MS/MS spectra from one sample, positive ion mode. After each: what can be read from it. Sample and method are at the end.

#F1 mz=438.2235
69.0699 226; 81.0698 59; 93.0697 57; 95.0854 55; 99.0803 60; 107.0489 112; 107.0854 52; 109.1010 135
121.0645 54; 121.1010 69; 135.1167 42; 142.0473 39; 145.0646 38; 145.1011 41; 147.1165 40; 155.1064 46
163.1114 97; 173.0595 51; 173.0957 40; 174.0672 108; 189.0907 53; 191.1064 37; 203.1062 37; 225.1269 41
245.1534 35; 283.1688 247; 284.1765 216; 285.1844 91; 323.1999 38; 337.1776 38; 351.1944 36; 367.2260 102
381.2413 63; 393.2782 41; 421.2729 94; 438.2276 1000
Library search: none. No confident formula. Fragments with one fitting formula: 163.1114 C11H15O+, 155.1064 C9H15O2+, 147.1165 C11H15+, 145.1011 C11H13+, 135.1167 C10H15+, 121.0645 C8H9O+, 109.1010 C8H13+, 107.0854 C8H11+, 107.0489 C7H7O+, 99.0803 C6H11O+, 95.0854 C7H11+, 93.0697 C7H9+, 81.0698 C6H9+, 69.0699 C5H9+. Eluted at 356 s.

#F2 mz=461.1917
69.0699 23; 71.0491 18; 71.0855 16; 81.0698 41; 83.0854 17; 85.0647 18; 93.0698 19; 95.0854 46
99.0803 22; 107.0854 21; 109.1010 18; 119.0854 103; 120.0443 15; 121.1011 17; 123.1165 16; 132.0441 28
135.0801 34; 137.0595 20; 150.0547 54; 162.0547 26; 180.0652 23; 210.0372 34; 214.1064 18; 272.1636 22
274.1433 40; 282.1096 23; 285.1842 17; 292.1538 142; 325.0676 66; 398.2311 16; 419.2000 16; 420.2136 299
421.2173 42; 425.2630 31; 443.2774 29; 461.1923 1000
Ion formula probably C26H30NaO6+. This scan alone may not settle the call. Eluted at 356 s.

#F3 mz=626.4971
60.0445 493; 282.2786 141 (C18H36NO+); 300.2890 174 (C18H38NO2+); 301.2926 21; 318.2994 1000 (C18H40NO3+); 319.3028 112
Ion formula probably C36H68NO7+. Confidence 0.51. Eluted at 357 s.

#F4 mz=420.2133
67.0542 42 (C5H7+); 69.0699 68 (C5H9+); 71.0854 82 (C5H11+); 74.0599 60 (C3H8NO+); 81.0698 93 (C6H9+); 83.0854 64 (C6H11+); 93.0697 47 (C7H9+); 95.0853 108 (C7H11+)
99.0803 84 (C6H11O+); 107.0854 60 (C8H11+); 109.1010 71 (C8H13+); 110.0713 67; 116.0705 114 (C5H10NO2+); 118.0497 45 (C4H8NO3+); 118.0859 44 (C5H12NO2+); 119.0852 60 (C9H11+)
121.1008 72; 123.1166 64 (C9H15+); 135.1168 43 (C10H15+); 145.1007 45 (C11H13+); 149.0594 81 (C9H9O2+); 156.0764 63; 162.0758 214 (C6H12NO4+); 173.0960 43 (C12H13O+)
210.0370 174; 237.1272 58 (C17H17O+); 241.1218 74 (C16H17O2+); 248.1279 78 (C14H18NO3+); 270.1124 51 (C16H16NO3+); 281.1531 69 (C19H21O2+); 282.1097 74 (C15H17NNaO3+); 333.1847 44 (C23H25O2+ (loss of CH6NNaO2))
360.2507 94; 402.3199 61; 403.2629 82; 420.2135 1000 (C24H31NNaO4+ precursor)
Ion formula probably C24H31NNaO4+. Possibly formed in the source. Confidence 0.60. Eluted at 358 s.

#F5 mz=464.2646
57.0701 42 (C4H9+); 67.0543 32; 69.0699 150 (C5H9+); 71.0855 50 (C5H11+); 81.0698 72 (C6H9+); 83.0854 67 (C6H11+); 93.0697 40; 95.0854 94 (C7H11+)
99.0803 63 (C6H11O+); 107.0854 52 (C8H11+); 109.1010 63 (C8H13+); 119.0853 38; 120.0442 44 (C7H6NO+); 121.1010 47; 123.1166 36; 132.0442 77 (C8H6NO+)
134.0598 124 (C8H8NO+); 138.0548 31; 150.0544 40; 155.1062 35; 162.0546 452 (C9H8NO2+); 163.0578 32; 177.0890 40; 180.0652 1000 (C9H10NO3+)
181.0685 66; 211.1320 57 (C12H19O3+); 218.1170 62 (C13H16NO2+); 236.1273 35; 243.0990 46; 274.1428 47 (C16H20NO3+); 291.1959 43 (C18H27O3+); 292.1541 82 (C16H22NO4+)
293.1571 88; 294.1698 109 (C16H24NO4+); 445.2205 57; 446.2258 37
Ion formula probably C25H38NO7+. This scan alone may not settle the call. Confidence 0.51. Eluted at 358 s.

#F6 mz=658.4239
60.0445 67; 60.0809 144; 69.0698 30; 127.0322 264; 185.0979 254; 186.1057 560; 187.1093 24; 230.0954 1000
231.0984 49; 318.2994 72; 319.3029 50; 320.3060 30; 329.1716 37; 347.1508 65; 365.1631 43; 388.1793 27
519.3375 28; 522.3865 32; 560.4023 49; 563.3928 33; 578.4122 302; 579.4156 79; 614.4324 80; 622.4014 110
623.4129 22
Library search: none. No confident formula. Fragments with one fitting formula: 60.0809 C3H10N+, 60.0445 C2H6NO+. Eluted at 358 s.

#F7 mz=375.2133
57.0701 7; 60.0446 7; 67.0543 7; 69.0699 18 (C5H9+); 72.0443 62; 74.0599 15; 76.0392 18; 81.0697 12 (C6H9+)
83.0854 10 (C6H11+); 88.0391 22; 93.0697 7; 95.0853 13 (C7H11+); 102.0548 7; 105.0333 14 (C7H5O+); 107.0854 11 (C8H11+); 109.1011 12 (C8H13+)
114.0548 6; 118.0496 176; 149.0595 180 (C9H9O2+); 157.1008 7; 249.1635 14 (C19H21+); 250.1708 15; 251.1780 8; 282.2790 15
291.2109 7; 310.2731 15; 312.2884 12; 315.1923 217 (C18H28NaO3+ (loss of C2H4O2)); 316.1956 27; 322.2731 6; 333.2039 9 (C18H30NaO4+ (loss of C2H2O)); 335.1611 14
335.2169 19; 340.2835 22; 358.2946 38; 375.2131 1000 (C20H32NaO5+ precursor)
Likely formula C20H32O5 ([M+Na]+, ion C20H32NaO5+). This scan alone may not settle the call. Confidence 0.92. Eluted at 358 s.
Chance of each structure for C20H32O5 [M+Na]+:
- 15% CC(=O)OC1CCC2C3C(O)CC4CC(O)OCC4(C)C3CCC12C
- 6% CC(=O)OC1C(O)C2C(C)(C)CCCC2(C)C2C(=O)CC(C)OC12C
- 79% none of these

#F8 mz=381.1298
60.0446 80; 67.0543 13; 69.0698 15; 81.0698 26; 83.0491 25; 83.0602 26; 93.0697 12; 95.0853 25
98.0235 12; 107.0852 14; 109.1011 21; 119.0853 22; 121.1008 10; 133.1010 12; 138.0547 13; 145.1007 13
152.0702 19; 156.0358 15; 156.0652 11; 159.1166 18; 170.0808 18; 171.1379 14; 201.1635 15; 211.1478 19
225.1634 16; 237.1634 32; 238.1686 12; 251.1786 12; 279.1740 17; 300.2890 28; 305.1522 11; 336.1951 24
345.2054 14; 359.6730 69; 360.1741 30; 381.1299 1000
Ion formula probably C20H22NaO6+. Eluted at 361 s.

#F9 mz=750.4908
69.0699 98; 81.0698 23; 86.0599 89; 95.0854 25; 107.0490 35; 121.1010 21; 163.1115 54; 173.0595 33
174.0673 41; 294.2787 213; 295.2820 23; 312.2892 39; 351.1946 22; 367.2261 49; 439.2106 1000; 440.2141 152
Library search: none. No confident formula. Fragments with one fitting formula: 163.1115 C11H15O+, 86.0599 C4H8NO+, 69.0699 C5H9+. Eluted at 362 s.

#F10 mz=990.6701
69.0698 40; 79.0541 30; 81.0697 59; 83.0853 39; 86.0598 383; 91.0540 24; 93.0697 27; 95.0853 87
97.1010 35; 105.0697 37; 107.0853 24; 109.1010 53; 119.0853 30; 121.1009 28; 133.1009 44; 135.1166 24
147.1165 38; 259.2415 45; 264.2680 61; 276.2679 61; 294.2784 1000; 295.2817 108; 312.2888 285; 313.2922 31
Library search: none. No confident formula. Fragments with one fitting formula: 109.1010 C8H13+, 95.0853 C7H11+, 86.0598 C4H8NO+, 81.0697 C6H9+. Eluted at 362 s.

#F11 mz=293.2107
55.0544 13 (C4H7+); 56.0497 9; 57.0701 10 (C4H9+); 67.0542 17 (C5H7+); 68.0494 10; 69.0698 24 (C5H9+); 71.0855 16 (C5H11+); 79.0541 15 (C6H7+)
81.0334 6 (C5H5O+); 81.0698 29 (C6H9+); 83.0854 21 (C6H11+); 86.0599 113; 91.0540 11 (C7H7+); 93.0697 14 (C7H9+); 95.0490 13 (C6H7O+); 95.0854 32 (C7H11+)
97.0646 6 (C6H9O+); 97.1010 16 (C7H13+); 99.0803 10 (C6H11O+); 100.0756 6; 105.0697 15 (C8H9+); 107.0854 15 (C8H11+); 109.0646 21 (C7H9O+); 109.1010 18 (C8H13+)
119.0853 12 (C9H11+); 121.1009 11; 133.1010 13 (C10H13+); 135.1166 7 (C10H15+); 137.0595 24 (C8H9O2+); 147.1166 12 (C11H15+); 151.1115 14 (C10H15O+); 165.1271 22 (C11H17O+)
264.2680 14; 275.2001 20 (C18H27O2+ (loss of H2O)); 276.2677 12; 293.2105 1000 (C18H29O3+ precursor)
Ion formula C18H29O3+; adduct and structure open. Confidence 0.99. Eluted at 363 s.

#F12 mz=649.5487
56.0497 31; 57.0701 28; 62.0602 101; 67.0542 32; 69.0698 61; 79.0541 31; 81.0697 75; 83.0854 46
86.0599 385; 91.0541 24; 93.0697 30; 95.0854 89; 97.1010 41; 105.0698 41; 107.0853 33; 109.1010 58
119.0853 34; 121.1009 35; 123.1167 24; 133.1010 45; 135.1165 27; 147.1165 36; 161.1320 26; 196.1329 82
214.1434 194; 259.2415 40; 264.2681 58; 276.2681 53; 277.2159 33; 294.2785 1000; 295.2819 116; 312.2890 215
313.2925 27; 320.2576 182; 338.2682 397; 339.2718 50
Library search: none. Tentative formulas, best first: C39H73N2O5+ 0.26. Fragments with one fitting formula: 109.1010 C8H13+, 95.0854 C7H11+, 86.0599 C4H8NO+, 81.0697 C6H9+, 69.0698 C5H9+, 62.0602 C2H8NO+. Eluted at 363 s.

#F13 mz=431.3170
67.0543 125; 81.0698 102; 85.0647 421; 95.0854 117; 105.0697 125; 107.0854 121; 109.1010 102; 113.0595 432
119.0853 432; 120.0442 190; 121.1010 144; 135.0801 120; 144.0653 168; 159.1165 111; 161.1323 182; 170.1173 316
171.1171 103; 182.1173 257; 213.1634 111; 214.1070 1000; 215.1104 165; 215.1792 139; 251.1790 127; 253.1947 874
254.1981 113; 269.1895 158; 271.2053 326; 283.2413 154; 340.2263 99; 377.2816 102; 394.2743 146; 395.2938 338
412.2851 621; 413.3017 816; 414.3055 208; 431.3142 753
Ion formula probably C28H39N4+. Possibly formed in the source. Eluted at 364 s.

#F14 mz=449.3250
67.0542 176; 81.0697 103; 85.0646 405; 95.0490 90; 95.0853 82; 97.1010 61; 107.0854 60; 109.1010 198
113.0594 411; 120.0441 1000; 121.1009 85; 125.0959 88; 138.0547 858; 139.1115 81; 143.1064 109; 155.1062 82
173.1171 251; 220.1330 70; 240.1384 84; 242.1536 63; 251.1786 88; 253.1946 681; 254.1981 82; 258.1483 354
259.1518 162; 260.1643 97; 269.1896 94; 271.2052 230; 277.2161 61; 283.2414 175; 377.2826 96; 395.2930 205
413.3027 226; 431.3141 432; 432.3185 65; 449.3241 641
Ion formula probably C27H45O5+. This scan alone may not settle the call. Eluted at 364 s.

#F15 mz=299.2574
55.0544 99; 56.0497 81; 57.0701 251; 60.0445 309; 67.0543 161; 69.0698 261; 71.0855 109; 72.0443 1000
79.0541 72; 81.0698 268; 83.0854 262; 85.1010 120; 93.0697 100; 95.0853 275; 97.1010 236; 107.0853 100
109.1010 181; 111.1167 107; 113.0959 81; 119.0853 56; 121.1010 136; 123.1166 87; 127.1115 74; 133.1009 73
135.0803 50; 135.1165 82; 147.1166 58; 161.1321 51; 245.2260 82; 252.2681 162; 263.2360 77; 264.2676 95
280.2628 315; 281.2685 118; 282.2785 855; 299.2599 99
Likely formula C18H34O3 ([M+H]+, ion C18H35O3+). Much of the strong signal is not assigned to this ion. Eluted at 365 s.

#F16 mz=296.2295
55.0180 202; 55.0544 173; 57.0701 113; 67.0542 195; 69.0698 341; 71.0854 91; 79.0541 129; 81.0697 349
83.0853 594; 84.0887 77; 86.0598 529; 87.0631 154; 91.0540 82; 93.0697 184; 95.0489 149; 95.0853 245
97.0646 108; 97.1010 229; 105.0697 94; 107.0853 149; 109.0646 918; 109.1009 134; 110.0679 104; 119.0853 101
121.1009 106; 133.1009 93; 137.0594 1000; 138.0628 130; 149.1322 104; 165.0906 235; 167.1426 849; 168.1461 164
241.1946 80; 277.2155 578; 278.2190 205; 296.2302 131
Ion formula C18H31O3+; adduct and structure open. What was isolated is the M+1 isotope of that ion. Confidence 0.98. Eluted at 365 s.

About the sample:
Organism: Alternaria
Acquired on: Q Exactive
Run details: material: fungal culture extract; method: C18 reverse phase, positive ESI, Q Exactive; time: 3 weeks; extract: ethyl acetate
Dataset: Chemical and Genetic Fungal Diversity
